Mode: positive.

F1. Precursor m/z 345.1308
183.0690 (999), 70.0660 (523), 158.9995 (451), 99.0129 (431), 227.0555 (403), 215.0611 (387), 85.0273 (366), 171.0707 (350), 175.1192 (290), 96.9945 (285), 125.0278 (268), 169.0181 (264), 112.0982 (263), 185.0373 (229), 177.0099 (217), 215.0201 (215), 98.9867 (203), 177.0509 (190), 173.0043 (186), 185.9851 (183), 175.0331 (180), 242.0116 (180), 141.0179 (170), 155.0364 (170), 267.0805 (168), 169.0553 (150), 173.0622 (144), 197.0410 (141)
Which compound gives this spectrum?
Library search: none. No formula scored well. Low-mass fragments fit 141.0179 C6H5O4+.

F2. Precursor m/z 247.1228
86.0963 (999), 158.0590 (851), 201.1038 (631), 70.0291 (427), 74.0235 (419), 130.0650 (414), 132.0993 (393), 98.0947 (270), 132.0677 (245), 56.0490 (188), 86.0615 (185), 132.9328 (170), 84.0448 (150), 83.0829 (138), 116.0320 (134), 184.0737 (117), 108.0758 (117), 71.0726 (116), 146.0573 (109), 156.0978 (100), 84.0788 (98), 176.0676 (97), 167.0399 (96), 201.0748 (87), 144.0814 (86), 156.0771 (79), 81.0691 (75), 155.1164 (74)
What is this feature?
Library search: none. No formula scored well. Low-mass fragments fit 86.0963 C5H12N+, 74.0235 C2H4NO2+, 56.0490 C3H6N+.

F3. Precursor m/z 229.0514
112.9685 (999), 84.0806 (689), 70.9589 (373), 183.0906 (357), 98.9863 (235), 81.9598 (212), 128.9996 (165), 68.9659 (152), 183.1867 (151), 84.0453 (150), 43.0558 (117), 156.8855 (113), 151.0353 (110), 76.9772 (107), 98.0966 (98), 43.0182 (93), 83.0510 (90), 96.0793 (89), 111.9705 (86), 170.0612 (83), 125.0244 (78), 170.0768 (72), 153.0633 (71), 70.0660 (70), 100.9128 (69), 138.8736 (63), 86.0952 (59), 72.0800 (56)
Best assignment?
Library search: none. No formula scored well. Low-mass fragments fit 43.0182 C2H3O+.

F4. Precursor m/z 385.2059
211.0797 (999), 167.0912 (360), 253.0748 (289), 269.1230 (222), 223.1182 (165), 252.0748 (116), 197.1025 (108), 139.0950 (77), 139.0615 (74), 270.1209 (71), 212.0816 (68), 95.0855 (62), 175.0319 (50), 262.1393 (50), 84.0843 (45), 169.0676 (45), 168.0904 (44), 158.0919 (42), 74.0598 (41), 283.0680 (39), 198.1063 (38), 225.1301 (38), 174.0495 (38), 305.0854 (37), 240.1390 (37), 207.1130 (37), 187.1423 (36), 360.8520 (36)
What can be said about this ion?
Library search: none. No formula scored well. Low-mass fragments fit 167.0912 C6H15O5+, 139.0615 C5H7N4O+, 95.0855 C7H11+.

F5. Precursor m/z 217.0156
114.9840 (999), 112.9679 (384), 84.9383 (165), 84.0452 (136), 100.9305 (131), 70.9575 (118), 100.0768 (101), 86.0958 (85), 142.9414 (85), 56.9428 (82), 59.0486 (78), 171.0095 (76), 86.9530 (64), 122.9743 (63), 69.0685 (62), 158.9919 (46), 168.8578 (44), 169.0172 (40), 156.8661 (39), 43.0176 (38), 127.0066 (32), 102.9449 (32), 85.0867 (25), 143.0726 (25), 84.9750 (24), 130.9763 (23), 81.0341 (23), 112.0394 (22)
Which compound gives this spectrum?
Likely inorganic or metal-containing ion. (p = 0.80).

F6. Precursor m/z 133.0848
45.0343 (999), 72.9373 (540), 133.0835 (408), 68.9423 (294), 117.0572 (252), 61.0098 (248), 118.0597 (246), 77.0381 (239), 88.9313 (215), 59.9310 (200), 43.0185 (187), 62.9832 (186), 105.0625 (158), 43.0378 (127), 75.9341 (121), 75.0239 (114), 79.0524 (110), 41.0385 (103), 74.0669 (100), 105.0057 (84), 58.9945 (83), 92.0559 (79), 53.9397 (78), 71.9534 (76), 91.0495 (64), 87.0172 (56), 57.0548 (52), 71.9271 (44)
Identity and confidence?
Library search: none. No formula scored well. Precursor loses 3 H2O to 79.0524. Low-mass fragments fit 41.0385 C3H5+.

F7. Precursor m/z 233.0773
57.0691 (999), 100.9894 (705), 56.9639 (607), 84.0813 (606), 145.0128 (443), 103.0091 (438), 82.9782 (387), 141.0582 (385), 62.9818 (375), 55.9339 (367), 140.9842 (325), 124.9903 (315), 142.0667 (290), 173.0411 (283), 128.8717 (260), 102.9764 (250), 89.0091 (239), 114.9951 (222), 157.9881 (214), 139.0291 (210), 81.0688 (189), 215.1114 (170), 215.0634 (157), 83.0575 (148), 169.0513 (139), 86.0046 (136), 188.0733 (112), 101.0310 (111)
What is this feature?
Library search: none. No formula scored well. Low-mass fragments fit 145.0128 C5H5O5+.

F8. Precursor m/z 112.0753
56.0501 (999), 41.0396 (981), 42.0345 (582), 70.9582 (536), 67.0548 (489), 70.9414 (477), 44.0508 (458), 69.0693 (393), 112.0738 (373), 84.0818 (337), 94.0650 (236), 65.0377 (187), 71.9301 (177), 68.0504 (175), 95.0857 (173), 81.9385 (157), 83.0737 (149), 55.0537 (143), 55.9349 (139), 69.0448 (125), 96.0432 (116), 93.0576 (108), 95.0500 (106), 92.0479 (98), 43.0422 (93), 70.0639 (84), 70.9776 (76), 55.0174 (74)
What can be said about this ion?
Ion formula probably C6H10NO+.

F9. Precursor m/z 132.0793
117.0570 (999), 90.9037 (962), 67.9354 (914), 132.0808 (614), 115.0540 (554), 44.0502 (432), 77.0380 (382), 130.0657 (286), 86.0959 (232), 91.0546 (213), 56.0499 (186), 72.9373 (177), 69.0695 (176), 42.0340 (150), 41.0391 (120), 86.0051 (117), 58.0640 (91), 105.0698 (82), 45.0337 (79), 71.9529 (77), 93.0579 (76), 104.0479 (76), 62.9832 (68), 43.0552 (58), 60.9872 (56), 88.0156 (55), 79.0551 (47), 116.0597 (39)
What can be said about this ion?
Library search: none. No formula scored well. Low-mass fragments fit 115.0540 C9H7+, 105.0698 C8H9+, 77.0380 C6H5+, 69.0695 C5H9+, 42.0340 C2H4N+.

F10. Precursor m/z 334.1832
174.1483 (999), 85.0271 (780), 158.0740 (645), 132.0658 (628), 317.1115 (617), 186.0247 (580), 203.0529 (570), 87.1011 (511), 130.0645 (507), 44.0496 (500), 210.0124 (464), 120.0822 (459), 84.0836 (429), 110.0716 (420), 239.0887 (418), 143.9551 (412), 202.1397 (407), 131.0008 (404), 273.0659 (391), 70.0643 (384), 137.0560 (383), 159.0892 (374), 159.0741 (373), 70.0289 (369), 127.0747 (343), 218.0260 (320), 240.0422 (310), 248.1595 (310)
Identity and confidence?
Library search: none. No formula scored well. Precursor loses C5H8O4 to 202.1397. Low-mass fragments fit 174.1483 C9H20NO2+, 130.0645 C9H8N+, 127.0747 C7H11O2+, 110.0716 C5H8N3+, 70.0289 C3H4NO+, 44.0496 C2H6N+. Commonly read as 130.0645 (indole methylene), 110.0716 (histidine immonium), though other structures fit.

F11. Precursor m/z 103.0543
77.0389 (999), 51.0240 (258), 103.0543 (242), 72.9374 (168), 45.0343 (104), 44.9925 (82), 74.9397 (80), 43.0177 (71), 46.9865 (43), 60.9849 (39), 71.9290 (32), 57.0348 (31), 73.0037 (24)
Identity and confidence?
Ion formula probably C8H7+. This spectrum alone may not be enough to confirm it. (p = 0.65).
Peak formulas, by exact mass: 77.0389 C6H5+ | 103.0543 C8H7+ precursor

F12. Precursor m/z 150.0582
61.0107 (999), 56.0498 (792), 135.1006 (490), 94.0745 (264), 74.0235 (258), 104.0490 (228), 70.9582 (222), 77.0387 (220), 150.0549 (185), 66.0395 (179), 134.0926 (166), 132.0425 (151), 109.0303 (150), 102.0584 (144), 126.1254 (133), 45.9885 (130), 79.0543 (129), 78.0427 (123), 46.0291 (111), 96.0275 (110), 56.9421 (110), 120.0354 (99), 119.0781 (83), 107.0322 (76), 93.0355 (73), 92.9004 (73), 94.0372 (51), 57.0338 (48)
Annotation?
Tentatively Methionine, CSCCC(N)C(=O)O (C5H11NO2S, [M+H]+).

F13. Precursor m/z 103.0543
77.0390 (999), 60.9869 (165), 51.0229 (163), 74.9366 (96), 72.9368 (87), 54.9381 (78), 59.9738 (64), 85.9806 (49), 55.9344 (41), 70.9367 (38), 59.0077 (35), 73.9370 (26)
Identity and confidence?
Ion formula probably C8H7+. This spectrum alone may not be enough to confirm it. (p = 0.67).
Peak formulas, by exact mass: 51.0229 C4H3+ | 77.0390 C6H5+

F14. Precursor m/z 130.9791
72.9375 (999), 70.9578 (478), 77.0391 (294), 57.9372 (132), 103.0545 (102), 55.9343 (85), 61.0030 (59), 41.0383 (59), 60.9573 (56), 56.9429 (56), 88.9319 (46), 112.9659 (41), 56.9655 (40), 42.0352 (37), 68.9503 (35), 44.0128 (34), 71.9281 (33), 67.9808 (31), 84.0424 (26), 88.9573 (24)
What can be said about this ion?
Likely inorganic or metal-containing ion. (p = 0.80).

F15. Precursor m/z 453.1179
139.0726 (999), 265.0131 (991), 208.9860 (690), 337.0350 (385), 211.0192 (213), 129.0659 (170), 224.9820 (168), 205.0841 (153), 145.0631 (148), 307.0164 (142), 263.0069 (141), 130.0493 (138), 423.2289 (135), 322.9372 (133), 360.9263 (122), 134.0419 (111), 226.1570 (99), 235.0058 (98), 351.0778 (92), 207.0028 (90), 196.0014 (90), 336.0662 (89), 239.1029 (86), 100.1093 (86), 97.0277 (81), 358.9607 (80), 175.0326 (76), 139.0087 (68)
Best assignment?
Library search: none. No formula scored well. Low-mass fragments fit 130.0493 C5H8NO3+, 129.0659 C5H9N2O2+.

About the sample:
Source: Homo sapiens
Instrument: 6545 Q-TOF LC/MS
Data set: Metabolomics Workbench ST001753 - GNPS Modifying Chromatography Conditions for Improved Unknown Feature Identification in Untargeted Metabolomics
Keywords: GNPS
Accession: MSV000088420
